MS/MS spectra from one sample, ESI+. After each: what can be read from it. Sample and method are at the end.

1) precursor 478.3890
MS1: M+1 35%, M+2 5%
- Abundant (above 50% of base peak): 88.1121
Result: The ion is C29H52NO4+. Likely class: Steroids and steroid derivatives. Confidence 0.92. RT = 11.2 min Energy setting: 30.
Assigned peaks: 88.1121 = C5H14N+

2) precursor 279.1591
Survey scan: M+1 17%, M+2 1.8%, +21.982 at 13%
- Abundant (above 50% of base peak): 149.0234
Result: [M+H]+ of C16H22O4; a weak lead is Dibutyl phthalate, CCCCOC(=O)c1ccccc1C(=O)OCCCC or something close to it. Likely class: Benzene and substituted derivatives. Confidence 0.62. RT = 11.2 min Energy setting: 30.
Assigned peaks: 149.0234 = C8H5O3+
Structure candidates for C16H22O4 [M+H]+, most likely first: Dibutyl phthalate, CCCCOC(=O)c1ccccc1C(=O)OCCCC 0.44; Diisobutyl phthalate, CC(C)COC(=O)c1ccccc1C(=O)OCC(C)C 0.06; Octyl hydrogen phthalate, CCCCCCCCOC(=O)c1ccccc1C(=O)O 0.05; other 0.45

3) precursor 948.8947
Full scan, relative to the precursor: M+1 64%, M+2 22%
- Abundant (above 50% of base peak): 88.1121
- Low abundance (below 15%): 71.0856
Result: Best ion formula, uncertain: C60H118NO6+. Confidence 0.89. RT = 11.1 min Energy setting: 30.

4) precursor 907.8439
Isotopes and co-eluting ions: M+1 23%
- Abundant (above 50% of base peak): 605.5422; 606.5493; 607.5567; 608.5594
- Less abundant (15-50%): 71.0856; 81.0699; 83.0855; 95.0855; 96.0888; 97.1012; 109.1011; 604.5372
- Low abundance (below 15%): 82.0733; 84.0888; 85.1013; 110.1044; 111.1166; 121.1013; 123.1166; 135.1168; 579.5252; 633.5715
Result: The ion is C56H111N2O6+. Another ion of the same compound would help confirm this. Confidence 0.98. RT = 11.1 min Energy setting: 30.
Assigned peaks: 608.5594 = C38H74NO4+; 135.1168 = C10H15+; 123.1166 = C9H15+; 121.1013 = C9H13+; 111.1166 = C8H15+; 109.1011 = C8H13+; 97.1012 = C7H13+; 95.0855 = C7H11+; 85.1013 = C6H13+; 83.0855 = C6H11+; 81.0699 = C6H9+; 71.0856 = C5H11+

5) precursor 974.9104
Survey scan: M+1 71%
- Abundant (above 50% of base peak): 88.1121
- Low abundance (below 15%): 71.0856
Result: Best ion formula, uncertain: C62H120NO6+. Likely class: Glycerolipids. Confidence 0.82. RT = 11.1 min Energy setting: 30.
Assigned peaks: 71.0856 = C5H11+

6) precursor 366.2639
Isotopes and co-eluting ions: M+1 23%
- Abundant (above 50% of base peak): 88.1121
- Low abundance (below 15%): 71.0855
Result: Best ion formula, uncertain: C21H36NO4+. Confidence 0.74. RT = 11.2 min Energy setting: 30.
Assigned peaks: 88.1121 = C5H14N+

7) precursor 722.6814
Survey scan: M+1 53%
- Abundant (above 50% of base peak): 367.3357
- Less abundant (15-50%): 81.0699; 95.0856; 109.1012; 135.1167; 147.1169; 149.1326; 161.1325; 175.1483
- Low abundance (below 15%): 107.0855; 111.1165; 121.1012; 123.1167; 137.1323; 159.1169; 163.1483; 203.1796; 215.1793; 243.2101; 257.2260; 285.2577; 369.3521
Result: Tentatively the lipid CE 22:2 (C49H84O2, [M+NH4]+). Confidence 0.96. RT = 11.2 min Energy setting: 30.
Assigned peaks: 369.3521 = C27H45+; 367.3357 = C27H43+; 285.2577 = C21H33+; 257.2260 = C19H29+; 243.2101 = C18H27+; 215.1793 = C16H23+; 203.1796 = C15H23+; 175.1483 = C13H19+; 163.1483 = C12H19+; 161.1325 = C12H17+; 159.1169 = C12H15+; 149.1326 = C11H17+; 147.1169 = C11H15+; 137.1323 = C10H17+; 135.1167 = C10H15+; 123.1167 = C9H15+; 121.1012 = C9H13+; 111.1165 = C8H15+; 109.1012 = C8H13+; 107.0855 = C8H11+; 95.0856 = C7H11+; 81.0699 = C6H9+

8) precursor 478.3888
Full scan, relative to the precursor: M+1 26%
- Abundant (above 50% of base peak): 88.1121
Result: The ion is C29H52NO4+. Likely class: Steroids and steroid derivatives. Confidence 0.91. RT = 11.1 min Energy setting: 30.
Assigned peaks: 88.1121 = C5H14N+

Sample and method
Sample origin: Homo sapiens
Instrument: Thermo Q Exactive HF hybrid Orbitrap
Study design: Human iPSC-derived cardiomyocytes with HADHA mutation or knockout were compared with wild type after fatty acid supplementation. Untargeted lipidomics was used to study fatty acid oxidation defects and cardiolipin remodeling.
Method: reversed phase C18, positive mode
Time: 6 days
Treatment: fatty acid supplementation
Genotype: HADHA mutant
Mass range: lowmz
Material: iPSC-derived cardiomyocytes
Study: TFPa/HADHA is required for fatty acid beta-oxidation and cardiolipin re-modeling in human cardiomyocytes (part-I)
